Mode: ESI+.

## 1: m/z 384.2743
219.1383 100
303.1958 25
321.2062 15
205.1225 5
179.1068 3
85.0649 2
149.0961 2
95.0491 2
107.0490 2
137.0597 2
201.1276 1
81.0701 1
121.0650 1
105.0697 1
Fragment formulas: 321.2062 C19H29O4+, 303.1958 C19H27O3+. C21H38NO5+; most likely C21H34O5 as [M+NH4]+. No structure assigned. Some main peaks are unassigned, so the spectrum may be mixed. Retention time: 9.1 min.

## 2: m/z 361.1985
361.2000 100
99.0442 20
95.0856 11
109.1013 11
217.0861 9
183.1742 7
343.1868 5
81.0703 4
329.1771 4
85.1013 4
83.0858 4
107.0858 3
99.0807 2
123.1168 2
Peaks explained: 109.1013 C8H13+, 99.0442 C5H7O2+, 95.0856 C7H11+. Ion formula probably C19H30NaO5+. Retention time: 9.1 min.
Ranked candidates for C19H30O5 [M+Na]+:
idebenone, COC1=C(OC)C(=O)C(CCCCCCCCCCO)=C(C)C1=O 0.18
something else 0.82

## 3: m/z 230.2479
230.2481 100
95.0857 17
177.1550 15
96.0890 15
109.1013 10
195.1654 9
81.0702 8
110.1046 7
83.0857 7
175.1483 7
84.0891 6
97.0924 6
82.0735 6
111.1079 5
Assigned ions: 109.1013 C8H13+, 95.0857 C7H11+, 83.0857 C6H11+, 81.0702 C6H9+. Ion formula C14H32NO+; adduct and structure open. Retention time: 9.2 min.

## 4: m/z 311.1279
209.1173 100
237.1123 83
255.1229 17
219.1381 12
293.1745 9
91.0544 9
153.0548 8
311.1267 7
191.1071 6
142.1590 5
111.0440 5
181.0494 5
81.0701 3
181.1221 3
Fragments: 191.1071 C12H15O2+, 153.0548 C8H9O3+, 111.0440 C6H7O2+, 91.0544 C7H7+. Ion formula probably C19H19O4+. Retention time: 9.2 min.

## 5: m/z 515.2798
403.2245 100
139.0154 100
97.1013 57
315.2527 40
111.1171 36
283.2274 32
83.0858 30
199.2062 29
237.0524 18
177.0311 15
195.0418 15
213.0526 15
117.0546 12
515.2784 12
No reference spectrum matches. Formula: undetermined. Low-mass fragments fit 111.1171 C8H15+, 97.1013 C7H13+, 83.0858 C6H11+. Retention time: 9.3 min.

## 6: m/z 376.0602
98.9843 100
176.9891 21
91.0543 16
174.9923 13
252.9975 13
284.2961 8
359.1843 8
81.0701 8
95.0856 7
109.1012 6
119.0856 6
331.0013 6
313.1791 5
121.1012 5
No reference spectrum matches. Formula: undetermined. Low-mass fragments fit 95.0856 C7H11+, 91.0543 C7H7+, 81.0701 C6H9+. Often a marker: 91.0543 (benzyl or tropylium); isomers are possible. Retention time: 9.3 min.

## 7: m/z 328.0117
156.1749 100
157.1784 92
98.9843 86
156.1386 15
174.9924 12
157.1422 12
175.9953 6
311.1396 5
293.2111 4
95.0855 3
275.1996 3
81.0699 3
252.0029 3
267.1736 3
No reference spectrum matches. Formula: undetermined. Retention time: 9.3 min.

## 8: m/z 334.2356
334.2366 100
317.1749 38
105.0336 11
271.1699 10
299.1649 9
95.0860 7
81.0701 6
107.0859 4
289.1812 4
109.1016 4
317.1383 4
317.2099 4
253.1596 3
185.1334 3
Ion formula C18H33NNaO3+; adduct and structure open. This ion alone may not settle the call. Retention time: 9.5 min.

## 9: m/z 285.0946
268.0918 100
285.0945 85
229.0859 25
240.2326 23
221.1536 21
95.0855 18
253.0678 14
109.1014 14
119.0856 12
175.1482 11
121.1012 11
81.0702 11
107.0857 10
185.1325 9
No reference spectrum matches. Tentative formulas, best first: C17H17O2S+ (65% of fragment height); C11H18NaO7+ (61% of fragment height). The first would be C17H16O2S as [M+H]+. Assuming C17H17O2S+: main product ions: 253.0678 C16H13OS+, 121.1012 C9H13+, 119.0856 C9H11+, 107.0857 C8H11+, 95.0855 C7H11+, 81.0702 C6H9+. Mass differences fit CH4O to 253.0678. Retention time: 9.5 min.

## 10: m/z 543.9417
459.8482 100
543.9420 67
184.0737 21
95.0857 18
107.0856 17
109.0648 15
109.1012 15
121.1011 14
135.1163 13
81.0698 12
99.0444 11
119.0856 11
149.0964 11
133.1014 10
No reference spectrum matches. Formula: undetermined. Low-mass fragments fit 109.0648 C7H9O+, 107.0856 C8H11+, 95.0857 C7H11+. Retention time: 9.5 min.

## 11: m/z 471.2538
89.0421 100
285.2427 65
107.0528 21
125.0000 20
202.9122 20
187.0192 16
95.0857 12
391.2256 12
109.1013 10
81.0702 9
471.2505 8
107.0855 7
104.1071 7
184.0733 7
Fragments: 285.2427 C17H33O3+, 107.0528 C4H11OS+, 89.0421 C4H9S+. Ion formula probably C21H44O7PS+. Retention time: 9.5 min.

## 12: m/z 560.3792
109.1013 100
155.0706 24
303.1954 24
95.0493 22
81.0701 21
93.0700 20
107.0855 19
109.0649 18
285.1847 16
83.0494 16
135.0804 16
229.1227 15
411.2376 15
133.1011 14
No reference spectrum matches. Tentative formulas, best first: C29H54NO9+ (96% of fragment height). Assuming C29H54NO9+: main product ions: 303.1954 C19H27O3+, 155.0706 C8H11O3+, 109.1013 C8H13+, 95.0493 C6H7O+. Retention time: 9.5 min.

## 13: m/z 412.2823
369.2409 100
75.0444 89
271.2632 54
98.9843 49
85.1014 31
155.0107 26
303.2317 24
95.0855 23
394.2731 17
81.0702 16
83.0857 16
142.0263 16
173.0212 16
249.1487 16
Tentatively the lipid LPE O-14:0 (C19H42NO6P, [M+H]+). Retention time: 9.6 min.

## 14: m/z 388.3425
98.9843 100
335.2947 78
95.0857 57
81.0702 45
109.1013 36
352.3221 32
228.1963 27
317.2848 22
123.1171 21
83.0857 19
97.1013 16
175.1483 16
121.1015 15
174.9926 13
Main product ions: 335.2947 C22H39O2+, 109.1013 C8H13+, 95.0857 C7H11+, 81.0702 C6H9+. Ion formula C22H46NO4+; adduct and structure open. Likely class: Fatty Acyls. Retention time: 9.7 min.

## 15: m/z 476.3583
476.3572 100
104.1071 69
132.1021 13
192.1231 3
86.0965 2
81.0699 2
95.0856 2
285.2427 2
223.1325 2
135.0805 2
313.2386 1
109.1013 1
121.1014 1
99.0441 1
Main product ions: 132.1021 C6H14NO2+, 104.1071 C5H14NO+. Ion formula probably C25H50NO7+. Retention time: 9.7 min.
Ranked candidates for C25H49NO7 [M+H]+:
CCCCCCCCCCCCCCC(=O)OCC(O)COC(OCC[N+](C)(C)C)C(=O)[O-] 0.27
something else 0.73

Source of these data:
Source given for the study: Ocean Environmental Samples
Mass spectrometer: Q Exactive
Sample metadata: method: Q Exactive LC-MS
Dataset: 220420 PlumesBlooms EnvMetabOrbi
Accession: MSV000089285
